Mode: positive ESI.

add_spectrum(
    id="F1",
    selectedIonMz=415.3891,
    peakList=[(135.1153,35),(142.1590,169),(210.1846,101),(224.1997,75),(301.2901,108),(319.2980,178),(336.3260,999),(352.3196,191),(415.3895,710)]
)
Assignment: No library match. Candidate ion formulas, none certain: C24H51N2O3+ 0.82. If right, neutral C24H50N2O3, [M+H]+. Assuming C24H51N2O3+: main product ions: 352.3196 C22H42NO2+, 336.3260 C22H42NO+, 319.2980 C22H39O+, 301.2901 C22H37+, 224.1997 C14H26NO+, 210.1846 C13H24NO+, 142.1590 C9H20N+. It comes off at 2.0 min.

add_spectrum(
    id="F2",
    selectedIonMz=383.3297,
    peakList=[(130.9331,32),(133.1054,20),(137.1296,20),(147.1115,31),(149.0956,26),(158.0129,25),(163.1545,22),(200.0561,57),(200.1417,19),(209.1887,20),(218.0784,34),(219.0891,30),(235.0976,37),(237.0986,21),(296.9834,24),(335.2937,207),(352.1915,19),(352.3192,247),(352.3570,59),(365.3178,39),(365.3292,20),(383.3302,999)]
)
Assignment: Best ion formula, uncertain: C27H43O+. It comes off at 2.4 min.

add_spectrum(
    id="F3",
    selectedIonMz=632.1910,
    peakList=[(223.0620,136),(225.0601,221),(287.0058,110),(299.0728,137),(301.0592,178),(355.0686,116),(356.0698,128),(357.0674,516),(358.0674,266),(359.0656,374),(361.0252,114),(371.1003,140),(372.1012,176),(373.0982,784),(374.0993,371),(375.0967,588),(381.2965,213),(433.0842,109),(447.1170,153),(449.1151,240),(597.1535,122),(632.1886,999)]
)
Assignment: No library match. Candidate ion formulas, none certain: C25H34N3O16+ 0.09. Mass differences fit H2O + NH3 to 597.1535. It comes off at 3.9 min.

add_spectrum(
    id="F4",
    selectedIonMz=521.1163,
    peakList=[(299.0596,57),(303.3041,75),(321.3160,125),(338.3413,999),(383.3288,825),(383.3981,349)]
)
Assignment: Reads as siloxane background ion. This scan alone may not settle the call. It comes off at 4.7 min.

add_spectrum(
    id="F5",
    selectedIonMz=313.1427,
    peakList=[(65.0409,42),(91.0549,162,"C7H7+"),(149.0228,999,"C8H5O3+"),(167.0863,34),(191.0711,36),(205.0856,182,"C12H13O3+"),(209.0786,66),(296.2185,45),(313.1398,179,"precursor")]
)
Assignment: Likely Benzyl butyl phthalate, CCCCOC(=O)c1ccccc1C(=O)OCc1ccccc1 or a close isomer (C19H20O4, [M+H]+). Likely class: Benzene and substituted derivatives. It comes off at 4.7 min.
Possible structures for C19H20O4 [M+H]+ (probability): Benzyl butyl phthalate, CCCCOC(=O)c1ccccc1C(=O)OCc1ccccc1 0.43; something else 0.57

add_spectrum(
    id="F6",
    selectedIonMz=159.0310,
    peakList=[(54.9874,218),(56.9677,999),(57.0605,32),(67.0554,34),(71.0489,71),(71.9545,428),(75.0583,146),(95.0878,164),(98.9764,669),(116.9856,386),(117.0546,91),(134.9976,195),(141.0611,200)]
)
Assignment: Reads as inorganic or metal-containing ion. It comes off at 5.1 min.

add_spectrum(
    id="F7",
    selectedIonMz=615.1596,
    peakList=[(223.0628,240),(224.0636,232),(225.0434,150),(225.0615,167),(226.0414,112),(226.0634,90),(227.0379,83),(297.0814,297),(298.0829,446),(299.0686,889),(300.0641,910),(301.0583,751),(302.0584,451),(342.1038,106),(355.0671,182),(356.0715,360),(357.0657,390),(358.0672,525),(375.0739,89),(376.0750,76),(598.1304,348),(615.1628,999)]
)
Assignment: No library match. Candidate ion formulas, none certain: C32H27N2O11+ 0.24; C24H31N4O13S+ 0.14. It comes off at 5.3 min.

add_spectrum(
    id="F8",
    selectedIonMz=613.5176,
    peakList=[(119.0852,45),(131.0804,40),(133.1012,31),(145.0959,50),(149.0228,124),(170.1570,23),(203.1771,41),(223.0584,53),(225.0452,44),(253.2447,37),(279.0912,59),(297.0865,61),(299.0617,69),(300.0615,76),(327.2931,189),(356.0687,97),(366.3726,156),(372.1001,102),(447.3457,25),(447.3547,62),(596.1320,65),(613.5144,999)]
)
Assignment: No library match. No confident formula. By mass alone: 133.1012 C10H13+, 131.0804 C5H11N2O2+, 119.0852 C9H11+. It comes off at 5.5 min.

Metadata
Run details: run type: pooled QC
Study: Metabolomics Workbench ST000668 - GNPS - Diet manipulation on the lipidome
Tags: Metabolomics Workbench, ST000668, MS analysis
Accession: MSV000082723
